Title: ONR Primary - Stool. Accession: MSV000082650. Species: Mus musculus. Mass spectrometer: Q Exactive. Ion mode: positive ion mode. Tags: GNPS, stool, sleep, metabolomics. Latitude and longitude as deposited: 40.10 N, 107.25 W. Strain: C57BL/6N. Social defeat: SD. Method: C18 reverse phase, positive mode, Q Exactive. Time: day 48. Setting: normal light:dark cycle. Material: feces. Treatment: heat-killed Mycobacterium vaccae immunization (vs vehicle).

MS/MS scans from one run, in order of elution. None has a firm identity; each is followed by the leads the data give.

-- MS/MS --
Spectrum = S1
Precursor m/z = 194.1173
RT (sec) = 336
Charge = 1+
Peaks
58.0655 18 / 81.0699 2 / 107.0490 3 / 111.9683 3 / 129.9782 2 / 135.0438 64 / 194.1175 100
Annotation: [M]+ of C11H16NO2; best candidate, uncertain: (4-carboxyphenyl)methyl-trimethylazanium, C[N+](C)(C)Cc1ccc(C(=O)O)cc1. Confidence 0.58.
Possible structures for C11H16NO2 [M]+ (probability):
- (4-carboxyphenyl)methyl-trimethylazanium, C[N+](C)(C)Cc1ccc(C(=O)O)cc1 (0.58)
- (3-carboxyphenyl)methyl-trimethylazanium, C[N+](C)(C)Cc1cccc(C(=O)O)c1 (0.06)
- something else (0.36)
Peak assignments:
- 58.0655 C3H8N+ (C8H8O2 lost)
- 107.0490 C7H7O+ (C4H9NO lost)
- 135.0438 C8H7O2+ (C3H9N lost)
- 194.1175 C11H16NO2+ precursor

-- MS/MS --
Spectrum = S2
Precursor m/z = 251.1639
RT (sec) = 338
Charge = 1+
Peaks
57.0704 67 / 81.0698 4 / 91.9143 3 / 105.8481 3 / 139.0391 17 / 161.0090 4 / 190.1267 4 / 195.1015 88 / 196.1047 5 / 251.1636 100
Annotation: [M+H]+ of C15H22O3, probably 3,5-Di-Tert-Butyl-4-Hydroxybenzoic Acid, CC(C)(C)c1cc(C(=O)O)cc(C(C)(C)C)c1O. Class: Benzene and substituted derivatives. Confidence 0.71.
Possible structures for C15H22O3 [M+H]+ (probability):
- 3,5-Di-Tert-Butyl-4-Hydroxybenzoic Acid, CC(C)(C)c1cc(C(=O)O)cc(C(C)(C)C)c1O (0.71)
- something else (0.29)
Peak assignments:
- 57.0704 C4H9+ (*C(C)(C)C)
- 139.0391 C7H7O3+ (C8H16 lost)
- 195.1015 C11H15O3+ (*c1cc(C(=O)O)cc(C(C)(C)C)c1O)
- 251.1636 C15H23O3+ precursor

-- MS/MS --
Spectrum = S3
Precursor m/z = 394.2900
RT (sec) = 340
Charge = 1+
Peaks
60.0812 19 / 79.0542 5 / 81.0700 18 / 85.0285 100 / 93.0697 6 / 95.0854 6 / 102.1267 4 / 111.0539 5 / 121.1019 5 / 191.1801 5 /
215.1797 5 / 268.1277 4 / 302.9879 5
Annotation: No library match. No formula scored well. Fragments with one fitting formula: 95.0854 C7H11+, 93.0697 C7H9+, 85.0285 C4H5O2+, 81.0700 C6H9+, 79.0542 C6H7+, 60.0812 C3H10N+.

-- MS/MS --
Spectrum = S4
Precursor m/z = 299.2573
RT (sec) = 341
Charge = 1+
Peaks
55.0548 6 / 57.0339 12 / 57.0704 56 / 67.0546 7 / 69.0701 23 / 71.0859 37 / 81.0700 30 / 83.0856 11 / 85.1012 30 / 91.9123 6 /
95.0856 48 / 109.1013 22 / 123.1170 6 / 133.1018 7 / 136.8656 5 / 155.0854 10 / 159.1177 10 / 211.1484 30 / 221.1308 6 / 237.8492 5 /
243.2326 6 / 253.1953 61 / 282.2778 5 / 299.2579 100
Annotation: Ion formula C18H35O3+; adduct and structure open. Class: Glycerolipids. Confidence 0.99.
Peak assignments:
- 55.0548 C4H7+
- 57.0339 C3H5O+
- 57.0704 C4H9+
- 67.0546 C5H7+
- 69.0701 C5H9+
- 71.0859 C5H11+
- 81.0700 C6H9+
- 83.0856 C6H11+
- 85.1012 C6H13+
- 95.0856 C7H11+
- 109.1013 C8H13+ (C10H22O3 lost)
- 123.1170 C9H15+ (C9H20O3 lost)
- 133.1018 C10H13+ (C8H22O3 lost)
- 159.1177 C12H15+ (C6H20O3 lost)
- 243.2326 C15H31O2+ (C3H4O lost)
- 299.2579 C18H35O3+ precursor

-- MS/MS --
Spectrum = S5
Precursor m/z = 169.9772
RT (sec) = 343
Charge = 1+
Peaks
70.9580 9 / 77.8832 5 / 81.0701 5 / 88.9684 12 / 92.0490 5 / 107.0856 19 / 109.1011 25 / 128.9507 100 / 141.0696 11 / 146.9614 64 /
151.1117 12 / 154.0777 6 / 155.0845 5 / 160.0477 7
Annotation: Probably not a sample metabolite as such: iron adduct ion, FeC4H6N2O2+. Confidence 0.83.

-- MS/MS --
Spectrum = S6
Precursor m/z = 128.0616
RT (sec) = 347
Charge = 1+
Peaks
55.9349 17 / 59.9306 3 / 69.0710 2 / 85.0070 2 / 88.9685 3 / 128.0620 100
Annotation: Likely inorganic or metal-containing ion. A better scan would help confirm this. Confidence 0.72.

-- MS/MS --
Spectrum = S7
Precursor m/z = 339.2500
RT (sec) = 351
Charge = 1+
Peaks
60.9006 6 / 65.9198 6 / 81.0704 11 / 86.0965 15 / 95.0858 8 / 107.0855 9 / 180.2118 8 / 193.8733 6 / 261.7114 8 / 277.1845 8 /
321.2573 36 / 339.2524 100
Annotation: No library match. No formula scored well. Fragments with one fitting formula: 107.0855 C8H11+, 95.0858 C7H11+, 86.0965 C5H12N+, 81.0704 C6H9+.

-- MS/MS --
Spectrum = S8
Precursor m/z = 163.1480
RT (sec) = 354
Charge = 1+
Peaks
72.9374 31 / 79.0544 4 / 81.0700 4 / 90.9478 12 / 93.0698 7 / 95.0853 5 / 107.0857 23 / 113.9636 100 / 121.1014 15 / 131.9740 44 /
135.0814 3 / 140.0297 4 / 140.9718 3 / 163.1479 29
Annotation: Ion formula C12H19+; adduct and structure open. A better scan would help confirm this. Much of the strong signal is not assigned to this ion.

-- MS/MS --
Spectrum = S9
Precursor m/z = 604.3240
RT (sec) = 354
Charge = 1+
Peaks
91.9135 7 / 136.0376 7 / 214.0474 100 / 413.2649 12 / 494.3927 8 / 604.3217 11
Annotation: C34H47NNaO7+; most likely C34H47NO7 as [M+Na]+. No structure assigned. Class: Steroids and steroid derivatives. Confidence 0.81.
Possible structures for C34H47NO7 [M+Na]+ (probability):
- CC(CCC(=O)O)C1CCC2C3C(O)CC4CC(OC(=O)CC5C(=O)Nc6ccccc65)CCC4(C)C3CC(O)C12C (in silico) (0.14)
- something else (0.86)
Peak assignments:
- 136.0376 C5H7NNaO2+
- 214.0474 C10H9NNaO3+
- 413.2649 C24H38NaO4+ (C10H9NO3 lost)
- 604.3217 C34H47NNaO7+ precursor

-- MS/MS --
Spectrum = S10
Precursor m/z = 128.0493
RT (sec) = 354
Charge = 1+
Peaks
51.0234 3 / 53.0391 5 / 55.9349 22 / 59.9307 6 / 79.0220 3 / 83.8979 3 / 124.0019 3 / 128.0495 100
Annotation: Tentative composition C9H6N+. This ion alone may not settle the call.

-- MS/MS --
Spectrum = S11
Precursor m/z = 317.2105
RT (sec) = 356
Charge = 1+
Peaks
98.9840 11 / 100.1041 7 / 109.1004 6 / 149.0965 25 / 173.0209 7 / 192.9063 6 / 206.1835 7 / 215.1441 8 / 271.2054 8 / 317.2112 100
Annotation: Ion formula C20H29O3+; adduct and structure open.

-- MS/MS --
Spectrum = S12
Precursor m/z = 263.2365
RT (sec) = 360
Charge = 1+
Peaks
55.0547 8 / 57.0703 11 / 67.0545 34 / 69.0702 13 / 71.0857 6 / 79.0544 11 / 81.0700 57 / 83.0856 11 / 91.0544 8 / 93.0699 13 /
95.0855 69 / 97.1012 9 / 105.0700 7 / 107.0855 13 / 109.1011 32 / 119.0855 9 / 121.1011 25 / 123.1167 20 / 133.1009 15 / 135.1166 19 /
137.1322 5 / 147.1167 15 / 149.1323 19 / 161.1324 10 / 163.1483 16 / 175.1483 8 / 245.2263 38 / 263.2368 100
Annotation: Ion formula C18H31O+; adduct and structure open. Class: Fatty Acyls. Confidence 1.00.
Peak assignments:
- 55.0547 C4H7+
- 57.0703 C4H9+
- 67.0545 C5H7+ (C13H24O lost)
- 69.0702 C5H9+ (C13H22O lost)
- 71.0857 C5H11+ (C13H20O lost)
- 79.0544 C6H7+ (C12H24O lost)
- 81.0700 C6H9+ (C12H22O lost)
- 83.0856 C6H11+ (C12H20O lost)
- 91.0544 C7H7+ (C11H24O lost)
- 93.0699 C7H9+ (C11H22O lost)
- 95.0855 C7H11+ (C11H20O lost)
- 97.1012 C7H13+ (C11H18O lost)
- 105.0700 C8H9+ (C10H22O lost)
- 107.0855 C8H11+ (C10H20O lost)
- 109.1011 C8H13+ (C10H18O lost)
- 119.0855 C9H11+ (C9H20O lost)
- 121.1011 C9H13+ (C9H18O lost)
- 123.1167 C9H15+ (C9H16O lost)
- 133.1009 C10H13+ (C8H18O lost)
- 135.1166 C10H15+ (C8H16O lost)
- 137.1322 C10H17+ (C8H14O lost)
- 147.1167 C11H15+ (C7H16O lost)
- 149.1323 C11H17+ (C7H14O lost)
- 161.1324 C12H17+ (C6H14O lost)
- 163.1483 C12H19+ (C6H12O lost)
- 175.1483 C13H19+ (C5H12O lost)
- 245.2263 C18H29+ (H2O lost)
- 263.2368 C18H31O+ precursor

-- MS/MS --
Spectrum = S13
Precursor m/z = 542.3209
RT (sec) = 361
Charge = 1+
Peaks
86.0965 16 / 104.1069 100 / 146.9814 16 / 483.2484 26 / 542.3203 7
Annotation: C26H50NNaO7P+; most likely C26H50NO7P as [M+Na]+. No structure assigned. Class: Glycerophospholipids. Confidence 0.96.
Peak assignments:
- 86.0965 C5H12N+
- 104.1069 C5H14NO+
- 146.9814 C2H5NaO4P+
- 483.2484 C23H41NaO7P+ (C3H9N lost)
- 542.3203 C26H50NNaO7P+ precursor

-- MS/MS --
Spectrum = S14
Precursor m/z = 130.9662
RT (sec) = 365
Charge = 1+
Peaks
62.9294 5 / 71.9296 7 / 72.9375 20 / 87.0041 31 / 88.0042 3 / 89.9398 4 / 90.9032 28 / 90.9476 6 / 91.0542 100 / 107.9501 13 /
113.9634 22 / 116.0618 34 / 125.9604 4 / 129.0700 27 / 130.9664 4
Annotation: Likely inorganic or metal-containing ion. Confidence 0.80.

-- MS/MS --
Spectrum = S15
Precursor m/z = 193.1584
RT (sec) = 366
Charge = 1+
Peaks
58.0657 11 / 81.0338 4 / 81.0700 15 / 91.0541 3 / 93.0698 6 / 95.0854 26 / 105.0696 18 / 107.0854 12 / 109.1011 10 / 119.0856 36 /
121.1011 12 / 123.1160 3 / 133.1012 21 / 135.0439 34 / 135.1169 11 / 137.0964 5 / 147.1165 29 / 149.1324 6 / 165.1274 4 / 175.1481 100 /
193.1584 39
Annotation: C13H21O+; most likely C13H20O as [M+H]+. No structure assigned. Confidence 0.79.
Peak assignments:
- 81.0700 C6H9+ (C7H12O lost)
- 93.0698 C7H9+ (C6H12O lost)
- 95.0854 C7H11+ (C6H10O lost)
- 105.0696 C8H9+ (C5H12O lost)
- 107.0854 C8H11+ (C5H10O lost)
- 109.1011 C8H13+ (C5H8O lost)
- 119.0856 C9H11+ (C4H10O lost)
- 121.1011 C9H13+ (C4H8O lost)
- 133.1012 C10H13+ (C3H8O lost)
- 135.1169 C10H15+ (C3H6O lost)
- 137.0964 C9H13O+ (C4H8 lost)
- 147.1165 C11H15+ (C2H6O lost)
- 149.1324 C11H17+ (C2H4O lost)
- 175.1481 C13H19+ (H2O lost)
- 193.1584 C13H21O+ precursor

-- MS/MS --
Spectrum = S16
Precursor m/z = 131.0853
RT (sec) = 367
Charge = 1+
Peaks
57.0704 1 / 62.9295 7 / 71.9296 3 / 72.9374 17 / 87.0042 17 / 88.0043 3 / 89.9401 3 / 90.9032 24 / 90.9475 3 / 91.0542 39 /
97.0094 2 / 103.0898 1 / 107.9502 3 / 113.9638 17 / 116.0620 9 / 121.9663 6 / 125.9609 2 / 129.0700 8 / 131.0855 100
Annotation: Tentative composition C10H11+.

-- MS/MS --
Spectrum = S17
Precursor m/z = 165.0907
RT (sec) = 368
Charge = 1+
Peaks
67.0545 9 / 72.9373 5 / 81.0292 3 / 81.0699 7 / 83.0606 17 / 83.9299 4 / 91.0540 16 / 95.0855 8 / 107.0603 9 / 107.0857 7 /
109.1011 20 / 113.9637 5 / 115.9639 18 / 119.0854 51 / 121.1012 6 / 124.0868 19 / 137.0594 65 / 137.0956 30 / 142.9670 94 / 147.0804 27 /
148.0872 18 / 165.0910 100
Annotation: C10H13O2+; most likely C10H12O2 as [M+H]+. No structure assigned. Confidence 0.80.
Possible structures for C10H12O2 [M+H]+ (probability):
- Thymoquinone, CC1=CC(=O)C(C(C)C)=CC1=O (0.26)
- 3-methyl-6-propan-2-ylcyclohexa-3,5-diene-1,2-dione, CC1=CC=C(C(C)C)C(=O)C1=O (0.09)
- 2-methyl-6-propan-2-ylcyclohexa-2,5-diene-1,4-dione, CC1=CC(=O)C=C(C(C)C)C1=O (0.07)
- 2-ethylidene-4-propan-2-ylcyclopent-4-ene-1,3-dione, CC=C1C(=O)C=C(C(C)C)C1=O (0.05)
- 2,6-dimethyl-2,3-dihydro-1-benzofuran-4-ol, Cc1cc(O)c2c(c1)OC(C)C2 (0.04)
- something else (0.49)
Peak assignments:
- 67.0545 C5H7+ (C5H6O2 lost)
- 81.0699 C6H9+ (C4H4O2 lost)
- 91.0540 C7H7+ (C3H6O2 lost)
- 95.0855 C7H11+ (C3H2O2 lost)
- 107.0857 C8H11+ (C2H2O2 lost)
- 109.1011 C8H13+ (C2O2 lost)
- 119.0854 C9H11+ (CH2O2 lost)
- 121.1012 C9H13+ (CO2 lost)
- 137.0594 C8H9O2+ (C2H4 lost)
- 137.0956 C9H13O+ (CO lost)
- 147.0804 C10H11O+ (H2O lost)
- 165.0910 C10H13O2+ precursor

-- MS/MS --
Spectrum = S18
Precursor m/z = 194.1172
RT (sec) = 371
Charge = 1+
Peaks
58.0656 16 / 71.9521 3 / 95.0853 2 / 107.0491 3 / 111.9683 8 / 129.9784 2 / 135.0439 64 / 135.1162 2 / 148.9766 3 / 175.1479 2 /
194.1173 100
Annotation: [M]+ of C11H16NO2; best candidate, uncertain: (4-carboxyphenyl)methyl-trimethylazanium, C[N+](C)(C)Cc1ccc(C(=O)O)cc1. Confidence 0.57.
Possible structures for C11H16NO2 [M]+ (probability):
- (4-carboxyphenyl)methyl-trimethylazanium, C[N+](C)(C)Cc1ccc(C(=O)O)cc1 (0.57)
- (3-carboxyphenyl)methyl-trimethylazanium, C[N+](C)(C)Cc1cccc(C(=O)O)c1 (0.06)
- something else (0.37)
Peak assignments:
- 58.0656 C3H8N+ (C8H8O2 lost)
- 107.0491 C7H7O+ (C4H9NO lost)
- 135.0439 C8H7O2+ (C3H9N lost)
- 194.1173 C11H16NO2+ precursor

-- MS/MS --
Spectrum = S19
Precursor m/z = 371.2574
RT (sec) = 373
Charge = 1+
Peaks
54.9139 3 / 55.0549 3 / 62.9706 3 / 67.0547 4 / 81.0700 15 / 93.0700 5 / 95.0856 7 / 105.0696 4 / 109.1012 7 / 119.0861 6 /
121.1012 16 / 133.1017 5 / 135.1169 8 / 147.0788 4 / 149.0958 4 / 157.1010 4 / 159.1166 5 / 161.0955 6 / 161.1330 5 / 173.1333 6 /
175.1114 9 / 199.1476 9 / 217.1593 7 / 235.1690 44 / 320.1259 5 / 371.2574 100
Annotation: C24H35O3+; most likely C24H34O3 as [M+H]+. No structure assigned. Confidence 0.71.
Possible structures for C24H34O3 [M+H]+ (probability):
- 3-oxochola-4,6-dien-24-oate, CC(CCC(=O)O)C1CCC2C3C=CC4=CC(=O)CCC4(C)C3CCC12C (0.30)
- CC(CCC(=O)O)C1CCC2C3C=CC4=CCCC(=O)C4(C)C3CCC12C (0.08)
- CC(CC(=O)O)C1CCC2C3C=CC4=CC(=O)CC(C)C4(C)C3CCC12C (0.05)
- CC(CCC(=O)O)C1CCC2C3C(=O)C=C4C=CCCC4(C)C3CCC12C (in silico) (0.04)
- something else (0.53)
Peak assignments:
- 55.0549 C4H7+
- 67.0547 C5H7+
- 81.0700 C6H9+
- 93.0700 C7H9+
- 95.0856 C7H11+
- 105.0696 C8H9+
- 109.1012 C8H13+
- 119.0861 C9H11+
- 121.1012 C9H13+
- 133.1017 C10H13+
- 135.1169 C10H15+
- 149.0958 C10H13O+
- 157.1010 C12H13+
- 159.1166 C12H15+
- 161.0955 C11H13O+
- 161.1330 C12H17+
- 173.1333 C13H17+ (C11H18O3 lost)
- 175.1114 C12H15O+ (C12H20O2 lost)
- 199.1476 C15H19+ (C9H16O3 lost)
- 217.1593 C15H21O+ (C9H14O2 lost)
- 235.1690 C15H23O2+ (C9H12O lost)
- 371.2574 C24H35O3+ precursor
